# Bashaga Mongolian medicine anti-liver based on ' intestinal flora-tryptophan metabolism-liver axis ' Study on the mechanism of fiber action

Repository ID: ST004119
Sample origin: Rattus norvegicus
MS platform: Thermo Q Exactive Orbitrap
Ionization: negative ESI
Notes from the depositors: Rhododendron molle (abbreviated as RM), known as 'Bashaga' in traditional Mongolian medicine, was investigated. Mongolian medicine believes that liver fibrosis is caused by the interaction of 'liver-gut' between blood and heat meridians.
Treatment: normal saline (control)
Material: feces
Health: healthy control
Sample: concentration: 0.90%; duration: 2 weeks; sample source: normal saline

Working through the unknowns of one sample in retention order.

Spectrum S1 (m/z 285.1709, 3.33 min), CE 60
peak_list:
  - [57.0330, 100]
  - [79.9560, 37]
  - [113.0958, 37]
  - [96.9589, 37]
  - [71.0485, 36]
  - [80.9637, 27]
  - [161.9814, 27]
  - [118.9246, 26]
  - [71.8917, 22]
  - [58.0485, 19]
Ion formula probably C15H25O5-. Much of the strong signal is not assigned to this ion.

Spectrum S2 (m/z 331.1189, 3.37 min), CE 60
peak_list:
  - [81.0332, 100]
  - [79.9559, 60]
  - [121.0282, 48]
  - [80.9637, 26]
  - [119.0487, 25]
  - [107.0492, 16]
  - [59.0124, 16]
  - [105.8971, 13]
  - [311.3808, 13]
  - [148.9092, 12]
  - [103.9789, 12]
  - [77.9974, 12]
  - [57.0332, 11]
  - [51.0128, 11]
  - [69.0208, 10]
Ion formula probably C18H19O6-. Another ion of the same compound would help confirm this. Much of the strong signal is not assigned to this ion.

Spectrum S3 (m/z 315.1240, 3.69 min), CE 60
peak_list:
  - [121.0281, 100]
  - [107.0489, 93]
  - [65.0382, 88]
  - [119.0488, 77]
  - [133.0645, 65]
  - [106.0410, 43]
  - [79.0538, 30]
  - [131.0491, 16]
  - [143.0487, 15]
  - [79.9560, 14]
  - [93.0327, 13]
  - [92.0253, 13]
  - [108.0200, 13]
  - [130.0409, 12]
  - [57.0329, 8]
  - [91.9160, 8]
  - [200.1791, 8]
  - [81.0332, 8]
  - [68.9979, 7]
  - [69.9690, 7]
The ion is C18H19O5-.

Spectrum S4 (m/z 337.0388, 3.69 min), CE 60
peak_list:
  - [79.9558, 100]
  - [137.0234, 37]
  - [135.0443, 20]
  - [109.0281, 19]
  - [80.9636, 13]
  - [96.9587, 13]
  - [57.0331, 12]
Likely formula C15H14O7S ([M-H]-, ion C15H13O7S-). Much of the strong signal is not assigned to this ion.

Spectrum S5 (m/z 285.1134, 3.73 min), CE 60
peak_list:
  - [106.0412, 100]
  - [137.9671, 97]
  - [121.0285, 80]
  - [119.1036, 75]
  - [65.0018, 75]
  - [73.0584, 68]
Ion formula probably C17H17O4-.

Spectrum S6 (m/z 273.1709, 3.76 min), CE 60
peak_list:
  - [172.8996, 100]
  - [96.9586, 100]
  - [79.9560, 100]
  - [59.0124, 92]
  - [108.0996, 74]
Ion formula probably C14H25O5-. Much of the strong signal is not assigned to this ion.

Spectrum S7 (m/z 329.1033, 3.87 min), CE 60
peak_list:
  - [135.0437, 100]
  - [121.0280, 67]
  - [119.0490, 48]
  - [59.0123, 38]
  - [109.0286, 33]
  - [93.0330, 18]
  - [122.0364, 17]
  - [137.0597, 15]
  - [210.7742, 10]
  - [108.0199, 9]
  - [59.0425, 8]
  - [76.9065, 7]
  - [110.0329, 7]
Ion formula probably C18H17O6-.

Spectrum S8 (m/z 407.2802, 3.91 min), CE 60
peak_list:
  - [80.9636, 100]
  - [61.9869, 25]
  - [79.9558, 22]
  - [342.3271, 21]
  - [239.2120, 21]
Ion formula probably C24H39O5-. Much of the strong signal is not assigned to this ion.

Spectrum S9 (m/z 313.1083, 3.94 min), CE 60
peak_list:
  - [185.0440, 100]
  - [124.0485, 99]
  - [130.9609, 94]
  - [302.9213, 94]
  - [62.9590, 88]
Ion formula probably C18H17O5-. Much of the strong signal is not assigned to this ion.

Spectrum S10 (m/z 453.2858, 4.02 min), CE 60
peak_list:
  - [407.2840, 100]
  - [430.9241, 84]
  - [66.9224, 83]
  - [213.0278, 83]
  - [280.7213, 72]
The ion is C25H41O7-. Much of the strong signal is not assigned to this ion.

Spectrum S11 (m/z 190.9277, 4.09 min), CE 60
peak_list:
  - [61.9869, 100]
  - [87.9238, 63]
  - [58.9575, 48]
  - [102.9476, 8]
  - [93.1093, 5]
Reads as inorganic or metal-containing ion. (p = 0.80)

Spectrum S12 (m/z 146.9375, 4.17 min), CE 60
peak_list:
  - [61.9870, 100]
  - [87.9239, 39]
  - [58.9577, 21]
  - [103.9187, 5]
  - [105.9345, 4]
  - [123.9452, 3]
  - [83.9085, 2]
Reads as inorganic or metal-containing ion. (p = 0.80)

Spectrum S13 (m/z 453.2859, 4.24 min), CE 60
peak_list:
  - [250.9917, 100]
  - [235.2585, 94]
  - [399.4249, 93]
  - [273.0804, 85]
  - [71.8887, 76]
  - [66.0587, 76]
Ion formula probably C25H41O7-. This scan alone may not settle the call. Much of the strong signal is not assigned to this ion.

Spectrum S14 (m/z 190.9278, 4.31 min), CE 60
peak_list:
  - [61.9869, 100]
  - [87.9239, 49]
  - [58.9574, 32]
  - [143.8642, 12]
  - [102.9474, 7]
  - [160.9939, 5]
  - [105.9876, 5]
Reads as inorganic or metal-containing ion. (p = 0.80)

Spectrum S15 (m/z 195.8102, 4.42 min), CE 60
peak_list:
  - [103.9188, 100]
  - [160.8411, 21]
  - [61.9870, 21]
Reads as inorganic or metal-containing ion. This scan alone may not settle the call. (p = 0.78)

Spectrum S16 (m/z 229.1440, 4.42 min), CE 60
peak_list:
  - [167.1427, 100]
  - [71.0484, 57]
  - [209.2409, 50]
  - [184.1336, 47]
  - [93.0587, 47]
Ion formula probably C12H21O4-. Much of the strong signal is not assigned to this ion.
